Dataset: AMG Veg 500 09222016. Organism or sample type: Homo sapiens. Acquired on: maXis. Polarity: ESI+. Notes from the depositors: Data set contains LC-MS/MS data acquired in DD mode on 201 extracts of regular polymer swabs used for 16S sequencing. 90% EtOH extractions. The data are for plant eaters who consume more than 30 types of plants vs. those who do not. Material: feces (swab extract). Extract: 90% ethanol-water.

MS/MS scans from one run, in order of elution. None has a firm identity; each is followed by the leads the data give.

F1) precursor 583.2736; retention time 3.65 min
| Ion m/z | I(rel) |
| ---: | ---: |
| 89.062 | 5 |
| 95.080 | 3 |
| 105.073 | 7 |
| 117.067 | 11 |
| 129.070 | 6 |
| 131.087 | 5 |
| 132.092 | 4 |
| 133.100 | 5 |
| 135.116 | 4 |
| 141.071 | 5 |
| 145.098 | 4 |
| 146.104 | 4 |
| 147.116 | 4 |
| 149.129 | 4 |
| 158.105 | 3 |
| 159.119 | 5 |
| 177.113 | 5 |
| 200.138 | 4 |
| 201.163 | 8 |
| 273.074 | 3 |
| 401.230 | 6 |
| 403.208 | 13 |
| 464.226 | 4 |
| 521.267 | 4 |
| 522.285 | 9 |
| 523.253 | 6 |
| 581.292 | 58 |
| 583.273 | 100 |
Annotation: Best ion formula, uncertain: C27H44NaO12+. This scan alone may not settle the call.

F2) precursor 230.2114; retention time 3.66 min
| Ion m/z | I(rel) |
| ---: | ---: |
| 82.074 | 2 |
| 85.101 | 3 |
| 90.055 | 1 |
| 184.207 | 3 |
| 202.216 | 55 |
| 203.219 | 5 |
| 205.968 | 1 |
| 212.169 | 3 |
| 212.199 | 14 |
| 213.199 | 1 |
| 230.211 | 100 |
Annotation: C13H28NO2+; most likely C13H27NO2 as [M+H]+. No structure assigned. This scan alone may not settle the call. Estimated probability 0.78.
Chance of each structure for C13H27NO2 [M+H]+: CCCCCCCNCCCCCC(=O)O: 13%; not listed: 87%
Peak formulas, by exact mass: 85.101 = C6H13+; 184.207 = C12H26N+ (CH2O2 lost); 202.216 = C12H28NO+ (CO lost); 230.211 = precursor

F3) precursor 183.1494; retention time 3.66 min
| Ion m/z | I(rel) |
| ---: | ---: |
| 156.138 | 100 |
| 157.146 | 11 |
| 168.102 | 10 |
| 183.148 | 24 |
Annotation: C10H19N2O+; most likely C10H18N2O as [M+H]+. No structure assigned. Estimated probability 0.89.
Peak formulas, by exact mass: 156.138 = C9H18NO+ (HCN lost); 183.148 = precursor

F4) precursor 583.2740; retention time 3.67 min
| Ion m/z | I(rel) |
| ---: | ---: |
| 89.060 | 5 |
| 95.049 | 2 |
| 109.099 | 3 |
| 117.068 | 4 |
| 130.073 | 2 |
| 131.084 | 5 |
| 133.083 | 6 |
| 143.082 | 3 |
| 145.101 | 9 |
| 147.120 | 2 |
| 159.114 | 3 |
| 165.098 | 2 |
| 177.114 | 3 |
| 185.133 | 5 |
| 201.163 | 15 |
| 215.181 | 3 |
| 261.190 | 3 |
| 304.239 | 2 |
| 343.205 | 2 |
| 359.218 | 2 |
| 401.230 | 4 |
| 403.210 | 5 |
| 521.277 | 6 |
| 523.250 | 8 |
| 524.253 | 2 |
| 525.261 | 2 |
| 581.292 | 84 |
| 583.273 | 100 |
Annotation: Best ion formula, uncertain: C27H44NaO12+. This scan alone may not settle the call.

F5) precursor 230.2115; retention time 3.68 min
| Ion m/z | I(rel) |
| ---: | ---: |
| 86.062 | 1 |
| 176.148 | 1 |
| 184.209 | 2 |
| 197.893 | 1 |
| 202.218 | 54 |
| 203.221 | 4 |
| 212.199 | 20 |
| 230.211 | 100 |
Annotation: C13H28NO2+; most likely C13H27NO2 as [M+H]+. No structure assigned. This scan alone may not settle the call. Estimated probability 0.78.
Chance of each structure for C13H27NO2 [M+H]+: CCCCCCCNCCCCCC(=O)O: 13%; not listed: 87%
Peak formulas, by exact mass: 202.218 = C12H28NO+ (CO lost); 230.211 = precursor

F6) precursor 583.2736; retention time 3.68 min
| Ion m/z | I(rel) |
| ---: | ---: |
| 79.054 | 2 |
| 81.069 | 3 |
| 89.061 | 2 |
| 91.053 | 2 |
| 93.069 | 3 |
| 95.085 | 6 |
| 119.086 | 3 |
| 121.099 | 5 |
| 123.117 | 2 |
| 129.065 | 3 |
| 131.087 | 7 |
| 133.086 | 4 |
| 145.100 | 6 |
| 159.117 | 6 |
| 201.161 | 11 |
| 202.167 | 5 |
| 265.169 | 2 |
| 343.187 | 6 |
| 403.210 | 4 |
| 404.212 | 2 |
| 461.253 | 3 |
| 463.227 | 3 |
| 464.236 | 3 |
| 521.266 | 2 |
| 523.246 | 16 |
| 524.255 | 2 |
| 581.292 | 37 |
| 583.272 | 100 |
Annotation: Best ion formula, uncertain: C27H44NaO12+. This scan alone may not settle the call.

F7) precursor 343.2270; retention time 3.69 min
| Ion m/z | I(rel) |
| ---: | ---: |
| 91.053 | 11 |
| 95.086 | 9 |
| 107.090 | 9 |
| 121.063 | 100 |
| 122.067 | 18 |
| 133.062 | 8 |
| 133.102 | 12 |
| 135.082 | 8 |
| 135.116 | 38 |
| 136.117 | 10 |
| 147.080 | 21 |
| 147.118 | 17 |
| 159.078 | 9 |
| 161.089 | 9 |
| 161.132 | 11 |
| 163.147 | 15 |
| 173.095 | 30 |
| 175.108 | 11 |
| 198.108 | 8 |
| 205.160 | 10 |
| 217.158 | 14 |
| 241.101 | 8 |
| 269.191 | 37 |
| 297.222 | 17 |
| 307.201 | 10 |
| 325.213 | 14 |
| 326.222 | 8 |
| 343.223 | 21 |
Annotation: Composition C22H31O3+; not identified further. This scan alone may not settle the call.

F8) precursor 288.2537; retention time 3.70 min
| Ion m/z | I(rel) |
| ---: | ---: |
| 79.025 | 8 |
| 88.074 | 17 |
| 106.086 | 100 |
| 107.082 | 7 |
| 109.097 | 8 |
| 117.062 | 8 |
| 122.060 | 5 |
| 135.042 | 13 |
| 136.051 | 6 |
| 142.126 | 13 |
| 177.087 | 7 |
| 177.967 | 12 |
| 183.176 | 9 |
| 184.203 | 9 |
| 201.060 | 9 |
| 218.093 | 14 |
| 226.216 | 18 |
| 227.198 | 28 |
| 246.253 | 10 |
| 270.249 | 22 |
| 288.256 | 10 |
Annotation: [M+H]+ of C16H33NO3; a weak lead is Lauryl diethanolamide, CCCCCCCCCCCC(=O)N(CCO)CCO or something close to it.

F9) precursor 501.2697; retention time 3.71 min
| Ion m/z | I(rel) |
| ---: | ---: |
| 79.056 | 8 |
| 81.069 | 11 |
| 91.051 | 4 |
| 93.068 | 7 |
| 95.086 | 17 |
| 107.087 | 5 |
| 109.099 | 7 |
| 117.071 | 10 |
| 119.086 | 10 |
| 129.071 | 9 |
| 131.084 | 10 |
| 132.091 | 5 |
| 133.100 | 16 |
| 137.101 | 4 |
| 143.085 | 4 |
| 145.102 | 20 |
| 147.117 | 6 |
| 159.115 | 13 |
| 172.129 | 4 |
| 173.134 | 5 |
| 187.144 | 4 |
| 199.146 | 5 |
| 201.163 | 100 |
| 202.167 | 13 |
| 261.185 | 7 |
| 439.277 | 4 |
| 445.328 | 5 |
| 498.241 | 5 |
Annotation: Best ion formula, uncertain: C25H41O10+. This scan alone may not settle the call. Estimated probability 0.83.
Peak formulas, by exact mass: 81.069 = C6H9+; 95.086 = C7H11+; 119.086 = C9H11+; 129.071 = C10H9+; 143.085 = C11H11+; 145.102 = C11H13+; 147.117 = C11H15+; 201.163 = C15H21+; 261.185 = C17H25O2+

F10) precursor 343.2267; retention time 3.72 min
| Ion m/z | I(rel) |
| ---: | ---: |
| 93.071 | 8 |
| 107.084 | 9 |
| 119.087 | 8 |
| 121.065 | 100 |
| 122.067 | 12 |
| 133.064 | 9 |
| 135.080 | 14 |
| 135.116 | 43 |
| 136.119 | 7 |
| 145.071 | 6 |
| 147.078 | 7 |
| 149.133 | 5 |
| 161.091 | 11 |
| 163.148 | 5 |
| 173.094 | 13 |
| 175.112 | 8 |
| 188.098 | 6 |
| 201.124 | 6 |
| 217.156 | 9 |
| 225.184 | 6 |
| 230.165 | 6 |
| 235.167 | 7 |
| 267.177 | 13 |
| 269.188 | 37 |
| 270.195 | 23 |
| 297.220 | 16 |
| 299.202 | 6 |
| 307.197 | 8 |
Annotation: C22H31O3+; most likely C22H30O3 as [M+H]+. No structure assigned. This scan alone may not settle the call. Estimated probability 0.76.
Chance of each structure for C22H30O3 [M+H]+: CC(C=O)C1CCC2C3C(O)CC4=CC(=O)C=CC4(C)C3CCC12C: 6%; boldenone propionate, CCC(=O)OC1CCC2C3CCC4=CC(=O)C=CC4(C)C3CCC12C: 4%; CC(=O)COC1CCC2C3CCC4=CC(=O)C=CC4(C)C3CCC12C: 4%; CC12C=CC(=O)C=C1CCC1C2CCC2(C)C(CCC(=O)O)CCC12: 3%; not listed: 83%
Peak formulas, by exact mass: 121.065 = C8H9O+; 135.080 = C9H11O+; 135.116 = C10H15+; 149.133 = C11H17+; 163.148 = C12H19+; 175.112 = C12H15O+; 225.184 = C14H25O2+; 297.220 = C21H29O+ (CH2O2 lost); 299.202 = C20H27O2+ (C2H4O lost)

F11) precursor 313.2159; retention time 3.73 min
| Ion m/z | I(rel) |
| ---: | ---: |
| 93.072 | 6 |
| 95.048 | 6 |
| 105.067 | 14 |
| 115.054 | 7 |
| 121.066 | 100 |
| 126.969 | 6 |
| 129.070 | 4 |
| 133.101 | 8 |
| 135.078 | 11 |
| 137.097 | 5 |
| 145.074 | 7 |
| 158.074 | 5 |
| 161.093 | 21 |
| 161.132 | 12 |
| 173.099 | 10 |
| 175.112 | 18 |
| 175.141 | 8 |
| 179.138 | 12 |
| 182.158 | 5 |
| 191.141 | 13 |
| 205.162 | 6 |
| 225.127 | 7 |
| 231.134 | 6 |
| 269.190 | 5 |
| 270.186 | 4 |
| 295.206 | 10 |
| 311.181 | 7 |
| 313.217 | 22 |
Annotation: C21H29O2+; most likely C21H28O2 as [M+H]+. No structure assigned.

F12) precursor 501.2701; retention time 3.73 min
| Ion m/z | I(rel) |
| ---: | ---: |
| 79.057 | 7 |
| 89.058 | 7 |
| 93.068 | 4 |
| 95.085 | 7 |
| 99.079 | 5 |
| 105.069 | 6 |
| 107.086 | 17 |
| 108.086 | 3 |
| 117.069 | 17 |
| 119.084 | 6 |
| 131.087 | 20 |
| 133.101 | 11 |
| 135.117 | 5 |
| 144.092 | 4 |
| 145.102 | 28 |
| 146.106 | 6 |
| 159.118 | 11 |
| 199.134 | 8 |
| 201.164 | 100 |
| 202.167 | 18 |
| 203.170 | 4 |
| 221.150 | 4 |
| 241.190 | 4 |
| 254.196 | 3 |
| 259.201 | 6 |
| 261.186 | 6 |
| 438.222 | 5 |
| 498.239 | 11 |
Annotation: C25H41O10+; most likely C25H40O10 as [M+H]+. No structure assigned. Estimated probability 0.78.
Peak formulas, by exact mass: 95.085 = C7H11+; 105.069 = C8H9+; 107.086 = C8H11+; 117.069 = C9H9+; 133.101 = C10H13+; 135.117 = C10H15+; 145.102 = C11H13+; 159.118 = C12H15+; 199.134 = C11H19O3+; 201.164 = C15H21+; 261.186 = C17H25O2+

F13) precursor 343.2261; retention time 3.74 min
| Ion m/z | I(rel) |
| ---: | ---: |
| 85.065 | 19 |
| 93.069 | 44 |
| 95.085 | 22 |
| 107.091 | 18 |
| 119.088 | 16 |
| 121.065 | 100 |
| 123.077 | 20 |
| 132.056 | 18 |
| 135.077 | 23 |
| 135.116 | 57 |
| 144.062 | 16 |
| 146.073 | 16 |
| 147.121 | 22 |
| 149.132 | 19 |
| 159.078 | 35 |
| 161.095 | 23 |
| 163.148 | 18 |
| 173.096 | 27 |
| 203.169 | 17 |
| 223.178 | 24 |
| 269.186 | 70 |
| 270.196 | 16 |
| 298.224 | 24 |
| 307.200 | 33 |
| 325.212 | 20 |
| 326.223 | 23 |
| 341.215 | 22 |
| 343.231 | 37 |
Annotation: C22H31O3+; most likely C22H30O3 as [M+H]+. No structure assigned. Some main peaks are unassigned, so the spectrum may be mixed.

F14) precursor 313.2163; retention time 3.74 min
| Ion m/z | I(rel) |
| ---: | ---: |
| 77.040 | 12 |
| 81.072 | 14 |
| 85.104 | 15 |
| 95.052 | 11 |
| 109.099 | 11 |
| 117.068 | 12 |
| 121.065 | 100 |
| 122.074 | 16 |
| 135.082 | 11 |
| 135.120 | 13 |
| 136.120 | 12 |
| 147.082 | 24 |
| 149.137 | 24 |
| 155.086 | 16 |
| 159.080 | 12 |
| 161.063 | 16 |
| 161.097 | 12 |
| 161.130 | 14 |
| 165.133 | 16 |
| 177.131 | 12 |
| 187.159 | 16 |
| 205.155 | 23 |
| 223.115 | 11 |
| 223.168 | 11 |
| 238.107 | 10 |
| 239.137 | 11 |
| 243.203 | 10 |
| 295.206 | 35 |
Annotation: C21H29O2+; most likely C21H28O2 as [M+H]+. No structure assigned. Some main peaks are unassigned, so the spectrum may be mixed.

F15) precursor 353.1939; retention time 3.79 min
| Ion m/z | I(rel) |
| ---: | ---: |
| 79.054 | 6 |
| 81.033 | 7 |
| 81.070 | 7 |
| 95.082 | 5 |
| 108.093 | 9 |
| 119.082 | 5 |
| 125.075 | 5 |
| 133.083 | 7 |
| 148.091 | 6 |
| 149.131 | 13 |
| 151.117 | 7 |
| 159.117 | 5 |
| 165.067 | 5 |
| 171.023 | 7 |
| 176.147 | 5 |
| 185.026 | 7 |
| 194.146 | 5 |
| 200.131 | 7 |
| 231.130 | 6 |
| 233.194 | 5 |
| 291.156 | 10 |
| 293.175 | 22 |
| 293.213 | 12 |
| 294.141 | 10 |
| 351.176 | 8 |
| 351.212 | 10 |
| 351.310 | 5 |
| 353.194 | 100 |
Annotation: Best ion formula, uncertain: C17H30NaO6+. This scan alone may not settle the call.

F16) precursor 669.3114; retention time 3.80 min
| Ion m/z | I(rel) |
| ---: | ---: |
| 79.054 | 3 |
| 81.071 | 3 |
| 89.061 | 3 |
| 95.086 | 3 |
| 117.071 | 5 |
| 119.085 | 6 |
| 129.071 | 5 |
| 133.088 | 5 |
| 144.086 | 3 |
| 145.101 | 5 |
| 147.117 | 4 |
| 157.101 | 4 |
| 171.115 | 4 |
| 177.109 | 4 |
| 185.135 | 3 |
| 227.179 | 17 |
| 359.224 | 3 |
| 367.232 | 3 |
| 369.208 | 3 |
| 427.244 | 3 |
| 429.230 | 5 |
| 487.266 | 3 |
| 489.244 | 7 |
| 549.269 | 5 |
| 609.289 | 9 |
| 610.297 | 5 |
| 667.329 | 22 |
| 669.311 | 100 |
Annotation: Best ion formula, uncertain: C31H50NaO14+. Estimated probability 0.71.
Peak formulas, by exact mass: 79.054 = C6H7+; 81.071 = C6H9+; 95.086 = C7H11+; 119.085 = C9H11+; 129.071 = C10H9+; 145.101 = C11H13+; 147.117 = C11H15+; 157.101 = C12H13+; 227.179 = C17H23+; 367.232 = C17H35O8+; 427.244 = C24H36NaO5+; 487.266 = C26H40NaO7+; 489.244 = C25H38NaO8+; 609.289 = C29H46NaO12+ (C2H4O2 lost); 669.311 = precursor

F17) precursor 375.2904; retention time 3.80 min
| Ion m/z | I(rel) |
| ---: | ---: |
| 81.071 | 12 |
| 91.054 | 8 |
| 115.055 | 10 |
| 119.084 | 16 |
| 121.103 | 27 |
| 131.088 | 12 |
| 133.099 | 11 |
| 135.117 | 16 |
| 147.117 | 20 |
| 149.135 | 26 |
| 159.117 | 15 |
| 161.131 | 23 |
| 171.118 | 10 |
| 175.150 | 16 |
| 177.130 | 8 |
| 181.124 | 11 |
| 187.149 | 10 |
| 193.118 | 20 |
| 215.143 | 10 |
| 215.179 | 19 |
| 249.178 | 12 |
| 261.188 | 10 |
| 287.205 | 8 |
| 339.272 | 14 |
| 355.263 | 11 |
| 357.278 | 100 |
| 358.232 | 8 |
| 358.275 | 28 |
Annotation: Composition C24H39O3+; not identified further.

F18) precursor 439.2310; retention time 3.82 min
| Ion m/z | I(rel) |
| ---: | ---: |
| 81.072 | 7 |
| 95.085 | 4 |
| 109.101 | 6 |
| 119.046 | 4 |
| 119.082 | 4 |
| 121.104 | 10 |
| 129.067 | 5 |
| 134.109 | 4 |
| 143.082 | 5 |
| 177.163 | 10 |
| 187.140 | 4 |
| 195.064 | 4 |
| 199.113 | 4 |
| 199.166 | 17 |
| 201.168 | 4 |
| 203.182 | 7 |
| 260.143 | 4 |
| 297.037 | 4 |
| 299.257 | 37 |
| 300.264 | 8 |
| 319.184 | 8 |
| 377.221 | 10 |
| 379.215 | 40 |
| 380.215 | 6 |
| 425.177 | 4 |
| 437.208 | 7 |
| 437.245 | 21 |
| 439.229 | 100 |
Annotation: Composition C21H36NaO8+; not identified further. This scan alone may not settle the call.

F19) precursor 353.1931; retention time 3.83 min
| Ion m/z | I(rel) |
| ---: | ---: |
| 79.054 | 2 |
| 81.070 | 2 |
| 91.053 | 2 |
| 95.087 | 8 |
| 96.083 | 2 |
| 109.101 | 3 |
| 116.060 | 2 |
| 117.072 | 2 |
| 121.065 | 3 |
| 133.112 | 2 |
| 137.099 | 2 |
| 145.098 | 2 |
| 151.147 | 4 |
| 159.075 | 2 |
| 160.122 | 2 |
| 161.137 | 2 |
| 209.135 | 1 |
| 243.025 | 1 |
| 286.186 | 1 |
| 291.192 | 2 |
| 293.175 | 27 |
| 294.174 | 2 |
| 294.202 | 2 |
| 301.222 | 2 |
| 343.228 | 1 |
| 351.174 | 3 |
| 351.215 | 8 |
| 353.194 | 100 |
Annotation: Best ion formula, uncertain: C17H30NaO6+. This scan alone may not settle the call. Estimated probability 0.79.
Peak formulas, by exact mass: 79.054 = C6H7+; 81.070 = C6H9+; 91.053 = C7H7+; 109.101 = C8H13+; 121.065 = C8H9O+; 291.192 = C16H28NaO3+ (CH2O3 lost); 293.175 = C17H25O4+ (H5NaO2 lost); 353.194 = precursor
